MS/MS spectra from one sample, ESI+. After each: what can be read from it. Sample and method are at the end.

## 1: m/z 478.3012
87.0442 768 C4H7O2+
89.0598 368 C4H9O2+
91.0543 999 C7H7+
131.0704 148 C6H11O3+
133.0860 241 C6H13O3+
175.0967 114 C8H15O4+
177.1123 71 C8H17O4+
461.2751 61 C23H41O9+
Call: [M+NH4]+ of C23H40O9; best candidate, uncertain: OCCOCCOCCOCCOCCOCCOCCOCCOCc1ccccc1. Confidence 0.63. Retention 406 s.
Ranked candidates for C23H40O9 [M+NH4]+: OCCOCCOCCOCCOCCOCCOCCOCCOCc1ccccc1: 0.63; OCCOCCOCCOCCOCCOCCOCCOCC(O)Cc1ccccc1: 0.03; none of these: 0.34

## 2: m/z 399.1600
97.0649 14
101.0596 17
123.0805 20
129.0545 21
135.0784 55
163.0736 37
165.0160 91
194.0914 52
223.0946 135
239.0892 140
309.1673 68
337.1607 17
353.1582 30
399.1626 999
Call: Low-mass fragments fit 129.0545 C6H9O3+, 123.0805 C8H11O+, 101.0596 C5H9O2+, 97.0649 C6H9O+. Retention 406 s.

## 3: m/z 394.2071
81.0703 103 C6H9+
97.0285 153 C5H5O2+
105.0703 104 C8H9+
115.0392 999 C5H7O3+
143.0343 699 C6H7O4+
155.0352 98
160.1127 275 C11H14N+
165.0910 89 C10H13O2+
169.0862 334 C9H13O3+
185.0805 82 C9H13O4+
201.0403 270 C8H9O6+
226.0924 112 C7H16NO7+
229.1072 247 C11H17O5+
377.1602 95
Call: Best ion formula, uncertain: C17H32NO9+. Another ion of the same compound would help confirm this. Confidence 0.76. Retention 408 s.

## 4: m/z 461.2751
87.0443 949 C4H7O2+
89.0599 449 C4H9O2+
91.0544 999 C7H7+
95.0859 45 C7H11+
113.0601 44 C6H9O2+
117.0695 44 C9H9+
121.1014 49 C9H13+
123.0807 53 C8H11O+
131.0705 139 C6H11O3+
133.0862 321 C6H13O3+
145.1013 62 C11H13+
175.0972 132 C8H15O4+
425.1963 47
447.3477 69
Call: Likely formula C23H40O9 ([M+H]+, ion C23H41O9+). Confidence 0.82. Retention 409 s.
Ranked candidates for C23H40O9 [M+H]+: OCCOCCOCCOCCOCCOCCOCCOCCOCc1ccccc1: 0.45; OCCOCCOCCOCCOCCOCCOCCOCC(O)Cc1ccccc1: 0.04; none of these: 0.51

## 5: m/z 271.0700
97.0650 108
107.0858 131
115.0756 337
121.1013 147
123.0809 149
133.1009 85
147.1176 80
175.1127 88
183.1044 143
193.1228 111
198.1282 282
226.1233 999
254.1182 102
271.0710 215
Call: Low-mass fragments fit 123.0809 C8H11O+, 115.0756 C6H11O2+, 107.0858 C8H11+, 97.0650 C6H9O+. Retention 409 s.

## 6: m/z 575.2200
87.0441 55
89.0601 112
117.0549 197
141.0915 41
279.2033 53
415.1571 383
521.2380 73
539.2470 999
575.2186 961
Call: Low-mass fragments fit 117.0549 C5H9O3+, 89.0601 C4H9O2+, 87.0441 C4H7O2+. Retention 412 s.

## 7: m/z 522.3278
87.0443 999 C4H7O2+
89.0599 521 C4H9O2+ (*CCOCCO)
91.0544 994 C7H7+ benzyl/tropylium
113.0601 40 C6H9O2+
117.0699 43 C9H9+
117.0913 57 C6H13O2+
131.0705 191 C6H11O3+
133.0861 359 C6H13O3+ (*CCOCCOCCO)
175.0970 143 C8H15O4+
177.1122 107 C8H17O4+ (*CCOCCOCCOCCO)
223.1334 44 C13H19O3+ (*CCOCCOCCOCc1ccccc1)
505.3034 72
Call: Likely OCCOCCOCCOCCOCCOCCOCCOCCOCCOCc1ccccc1 (C25H44O10, [M+NH4]+). Class: Benzene and substituted derivatives. Confidence 0.74. Retention 415 s.
Ranked candidates for C25H44O10 [M+NH4]+: OCCOCCOCCOCCOCCOCCOCCOCCOCCOCc1ccccc1: 0.74; none of these: 0.26

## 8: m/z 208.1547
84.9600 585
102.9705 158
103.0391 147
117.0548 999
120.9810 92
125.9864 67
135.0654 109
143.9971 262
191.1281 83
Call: Likely formula C9H18O4 ([M+NH4]+, ion C9H22NO4+). Much of the strong signal is not assigned to this ion. Retention 417 s.

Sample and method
Species: Pseudo-nitzschia multiseries
MS platform: Q-Exactive
Study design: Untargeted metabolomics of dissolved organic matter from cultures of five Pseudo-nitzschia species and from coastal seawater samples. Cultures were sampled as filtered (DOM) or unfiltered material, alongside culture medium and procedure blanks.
Extract: filtered (DOM)
Material: culture dissolved organic matter
Data set: Pseudonitzschia Metabolomes
